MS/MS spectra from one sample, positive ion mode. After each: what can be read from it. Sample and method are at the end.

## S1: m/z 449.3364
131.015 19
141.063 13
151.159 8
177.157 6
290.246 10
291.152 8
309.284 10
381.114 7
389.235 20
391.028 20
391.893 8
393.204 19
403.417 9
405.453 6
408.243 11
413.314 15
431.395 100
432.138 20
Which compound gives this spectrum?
Best ion formula, uncertain: C26H45N2O4+. A better scan would help confirm this. Some main peaks are unassigned, so the spectrum may be mixed. tR 11.2 min.

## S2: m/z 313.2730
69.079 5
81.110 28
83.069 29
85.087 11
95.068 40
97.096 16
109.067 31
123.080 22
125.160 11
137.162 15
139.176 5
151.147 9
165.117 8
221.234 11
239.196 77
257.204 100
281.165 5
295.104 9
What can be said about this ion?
Best ion formula, uncertain: C19H37O3+. A better scan would help confirm this. Some main peaks are unassigned, so the spectrum may be mixed. tR 9.7 min.

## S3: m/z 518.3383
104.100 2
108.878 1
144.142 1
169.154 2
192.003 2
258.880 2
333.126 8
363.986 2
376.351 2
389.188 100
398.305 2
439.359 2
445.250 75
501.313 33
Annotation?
Best ion formula, uncertain: C30H49NO4P+. Another ion of the same compound would help confirm this. tR 11.4 min.
Fragment ions: 389.188: C22H30O4P+ (C8H19N lost); 445.250: C26H38O4P+ (C4H11N lost); 501.313: C30H46O4P+ (NH3 lost)

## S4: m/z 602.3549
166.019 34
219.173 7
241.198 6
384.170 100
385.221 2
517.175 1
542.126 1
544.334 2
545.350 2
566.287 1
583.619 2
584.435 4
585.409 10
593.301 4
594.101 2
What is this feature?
[M+Na]+ of C34H49N3O5, probably Cn1c(=O)n(Cc2cc(C(C)(C)C)c(O)c(C(C)(C)C)c2)c(=O)n(Cc2cc(C(C)(C)C)c(O)c(C(C)(C)C)c2)c1=O. A better scan would help confirm this. tR 9.3 min.
Fragment ions: 219.173: C15H23O+ (*Cc1cc(C(C)(C)C)c(O)c(C(C)(C)C)c1); 384.170: C24H25NaO3+•
Ranked candidates for C34H49N3O5 [M+Na]+: Cn1c(=O)n(Cc2cc(C(C)(C)C)c(O)c(C(C)(C)C)c2)c(=O)n(Cc2cc(C(C)(C)C)c(O)c(C(C)(C)C)c2)c1=O: 73%; not listed: 27%

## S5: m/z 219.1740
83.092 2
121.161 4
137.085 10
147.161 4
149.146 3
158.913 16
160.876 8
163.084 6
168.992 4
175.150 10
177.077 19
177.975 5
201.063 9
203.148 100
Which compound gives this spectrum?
Best ion formula, uncertain: C15H23O+. A better scan would help confirm this. Some main peaks are unassigned, so the spectrum may be mixed. tR 9.2 min.

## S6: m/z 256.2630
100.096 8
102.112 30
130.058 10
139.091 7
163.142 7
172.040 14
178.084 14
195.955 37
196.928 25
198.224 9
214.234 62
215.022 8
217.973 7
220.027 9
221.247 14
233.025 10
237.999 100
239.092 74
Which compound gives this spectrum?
Best ion formula, uncertain: C16H34NO+. tR 10.5 min.

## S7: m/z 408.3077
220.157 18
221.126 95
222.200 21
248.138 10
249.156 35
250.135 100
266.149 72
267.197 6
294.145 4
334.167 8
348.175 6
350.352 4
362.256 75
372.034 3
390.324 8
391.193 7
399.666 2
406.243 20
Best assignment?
Best ion formula, uncertain: C22H43NNaO4+. Another ion of the same compound would help confirm this. Some main peaks are unassigned, so the spectrum may be mixed. tR 9.9 min.

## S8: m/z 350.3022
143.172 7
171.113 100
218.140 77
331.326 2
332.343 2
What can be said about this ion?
The ion is C20H41NNaO2+. Another ion of the same compound would help confirm this. tR 10.8 min.

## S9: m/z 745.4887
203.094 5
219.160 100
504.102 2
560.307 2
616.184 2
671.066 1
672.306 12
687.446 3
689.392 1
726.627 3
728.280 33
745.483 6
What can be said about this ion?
Best ion formula, uncertain: C44H65N4O6+. Another ion of the same compound would help confirm this. tR 11.3 min.
Fragment ions: 219.160: C12H19N4+; 745.483: precursor

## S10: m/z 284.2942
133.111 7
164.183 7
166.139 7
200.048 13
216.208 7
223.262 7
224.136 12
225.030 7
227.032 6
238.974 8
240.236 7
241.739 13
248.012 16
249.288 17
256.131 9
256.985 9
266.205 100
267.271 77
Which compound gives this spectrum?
Best ion formula, uncertain: C18H38NO+. tR 10.5 min.

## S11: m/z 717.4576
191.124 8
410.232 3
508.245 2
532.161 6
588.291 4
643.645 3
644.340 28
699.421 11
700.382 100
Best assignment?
Best ion formula, uncertain: C42H61N4O6+. A better scan would help confirm this. Some main peaks are unassigned, so the spectrum may be mixed. tR 10.7 min.

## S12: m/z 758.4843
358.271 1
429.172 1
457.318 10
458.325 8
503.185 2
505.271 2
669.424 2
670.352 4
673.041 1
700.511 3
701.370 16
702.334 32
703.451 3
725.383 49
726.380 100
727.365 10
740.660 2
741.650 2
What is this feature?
Best ion formula, uncertain: C44H64N5O6+. Another ion of the same compound would help confirm this. Some main peaks are unassigned, so the spectrum may be mixed. tR 10.7 min.

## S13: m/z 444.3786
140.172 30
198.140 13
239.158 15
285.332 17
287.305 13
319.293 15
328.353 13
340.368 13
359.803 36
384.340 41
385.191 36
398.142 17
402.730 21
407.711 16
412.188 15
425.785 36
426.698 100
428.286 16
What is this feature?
Best ion formula, uncertain: C24H50N3O4+. A better scan would help confirm this. tR 9.9 min.

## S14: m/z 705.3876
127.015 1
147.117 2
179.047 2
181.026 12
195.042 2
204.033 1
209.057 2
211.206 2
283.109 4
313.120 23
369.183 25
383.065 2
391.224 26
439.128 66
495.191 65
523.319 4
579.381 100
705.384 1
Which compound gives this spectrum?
Best ion formula, uncertain: C42H54N2NaO6+. Another ion of the same compound would help confirm this. tR 10.9 min.
Fragment ions: 181.026: C10H6NaO2+; 313.120: C20H18NaO2+; 369.183: C24H26NaO2+; 391.224: C24H32NaO3+; 439.128: C26H19N2O5+; 495.191: C30H27N2O5+; 705.384: precursor

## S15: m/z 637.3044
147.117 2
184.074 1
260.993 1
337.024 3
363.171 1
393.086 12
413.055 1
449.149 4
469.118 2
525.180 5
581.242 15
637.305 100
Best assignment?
Precursor loses C4H8 to 581.242. By mass alone: 147.117 C11H15+. Formula candidates: C34H45N4O6S+ 0.12. tR 9.7 min.

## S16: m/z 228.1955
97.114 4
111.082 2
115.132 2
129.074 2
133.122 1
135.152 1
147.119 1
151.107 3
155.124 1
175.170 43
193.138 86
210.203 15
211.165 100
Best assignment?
The ion is C13H26NO2+. A better scan would help confirm this. tR 9.8 min.

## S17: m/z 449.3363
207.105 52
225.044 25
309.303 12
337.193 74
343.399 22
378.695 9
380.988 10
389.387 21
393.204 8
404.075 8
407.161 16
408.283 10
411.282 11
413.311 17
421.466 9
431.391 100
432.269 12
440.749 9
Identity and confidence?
Best ion formula, uncertain: C26H45N2O4+. A better scan would help confirm this. Some main peaks are unassigned, so the spectrum may be mixed. tR 11.6 min.

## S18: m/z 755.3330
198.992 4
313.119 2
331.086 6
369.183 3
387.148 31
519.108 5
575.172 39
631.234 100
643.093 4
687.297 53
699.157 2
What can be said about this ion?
Formula candidates: C34H51N4O15+ 0.08. tR 10.1 min.

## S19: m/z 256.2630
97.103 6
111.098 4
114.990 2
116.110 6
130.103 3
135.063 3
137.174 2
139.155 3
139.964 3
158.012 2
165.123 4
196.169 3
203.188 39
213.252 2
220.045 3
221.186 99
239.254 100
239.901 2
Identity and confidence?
Best ion formula, uncertain: C16H34NO+. A better scan would help confirm this. Some main peaks are unassigned, so the spectrum may be mixed. tR 9.7 min.

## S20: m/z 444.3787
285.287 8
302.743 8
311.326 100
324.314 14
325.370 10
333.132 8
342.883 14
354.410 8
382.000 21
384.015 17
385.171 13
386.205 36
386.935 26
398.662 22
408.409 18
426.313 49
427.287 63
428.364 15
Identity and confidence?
Reads as siloxane background ion. A better scan would help confirm this. tR 10.4 min.

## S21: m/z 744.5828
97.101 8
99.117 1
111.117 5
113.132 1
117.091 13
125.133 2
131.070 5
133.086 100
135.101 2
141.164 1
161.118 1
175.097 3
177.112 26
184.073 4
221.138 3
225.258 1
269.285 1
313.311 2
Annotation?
[M+NH4]+ of C38H78O12; a weak lead is CCCCCCCCCCCCCCCCOCCOCCOCCOCCOCCOCCOCCOCCOCCOCCOCCO or something close to it. tR 9.8 min.
Fragment ions: 97.101: C7H13+; 111.117: C8H15+; 117.091: C6H13O2+; 131.070: C6H11O3+; 133.086: C6H13O3+; 177.112: C8H17O4+
Ranked candidates for C38H78O12 [M+NH4]+: CCCCCCCCCCCCCCCCOCCOCCOCCOCCOCCOCCOCCOCCOCCOCCOCCO: 62%; not listed: 38%

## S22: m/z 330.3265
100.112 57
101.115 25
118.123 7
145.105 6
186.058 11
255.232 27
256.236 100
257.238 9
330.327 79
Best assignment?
By mass alone: 118.123 C6H16NO+, 100.112 C6H14N+. tR 11.0 min.

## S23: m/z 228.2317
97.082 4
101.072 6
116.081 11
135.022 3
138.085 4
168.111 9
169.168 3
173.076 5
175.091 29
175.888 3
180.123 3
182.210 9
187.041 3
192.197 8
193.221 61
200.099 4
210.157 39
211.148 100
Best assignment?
The ion is C14H30NO+. A better scan would help confirm this. Some main peaks are unassigned, so the spectrum may be mixed. tR 9.1 min.

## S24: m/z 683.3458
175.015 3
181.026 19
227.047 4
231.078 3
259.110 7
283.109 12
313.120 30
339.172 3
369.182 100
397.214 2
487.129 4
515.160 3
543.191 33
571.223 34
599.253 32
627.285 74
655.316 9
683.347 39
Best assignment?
Best ion formula, uncertain: C35H57O9P2+. Another ion of the same compound would help confirm this. tR 9.4 min.
Fragment ions: 181.026: C5H10O5P+; 259.110: C12H20O4P+; 283.109: C14H20O4P+; 313.120: C15H22O5P+; 369.182: C19H30O5P+; 543.191: C25H37O9P2+ (C10H20 lost); 571.223: C27H41O9P2+ (C8H16 lost); 599.253: C29H45O9P2+ (C6H12 lost); 627.285: C31H49O9P2+ (C4H8 lost); 655.316: C33H53O9P2+ (C2H4 lost); 683.347: precursor

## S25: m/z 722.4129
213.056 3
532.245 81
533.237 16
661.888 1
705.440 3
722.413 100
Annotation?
Tentatively Antioxidant TH-1790, Cc1cc(C(C)(C)C)c(O)c(C)c1Cn1c(=O)n(Cc2c(C)cc(C(C)(C)C)c(O)c2C)c(=O)n(Cc2c(C)cc(C(C)(C)C)c(O)c2C)c1=O (C42H57N3O6, [M+Na]+). A better scan would help confirm this. tR 10.9 min.
Ranked candidates for C42H57N3O6 [M+Na]+: Antioxidant TH-1790, Cc1cc(C(C)(C)C)c(O)c(C)c1Cn1c(=O)n(Cc2c(C)cc(C(C)(C)C)c(O)c2C)c(=O)n(Cc2c(C)cc(C(C)(C)C)c(O)c2C)c1=O: 53%; CCc1cc(Cn2c(=O)n(Cc3cc(CC)c(O)c(C(C)(C)C)c3)c(=O)n(Cc3cc(CC)c(O)c(C(C)(C)C)c3)c2=O)cc(C(C)(C)C)c1O: 3%; CC(C)c1cc(Cn2c(=O)n(Cc3cc(C(C)C)c(O)c(C(C)C)c3)c(=O)n(Cc3cc(C(C)C)c(O)c(C(C)C)c3)c2=O)cc(C(C)C)c1O: 3%; not listed: 41%

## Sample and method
Species: Homo sapiens
Instrument: LTQ Velos ETD
Clinical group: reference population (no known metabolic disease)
Material: cerebrospinal fluid
Method: lipidomics LC-MS/MS positive mode
Data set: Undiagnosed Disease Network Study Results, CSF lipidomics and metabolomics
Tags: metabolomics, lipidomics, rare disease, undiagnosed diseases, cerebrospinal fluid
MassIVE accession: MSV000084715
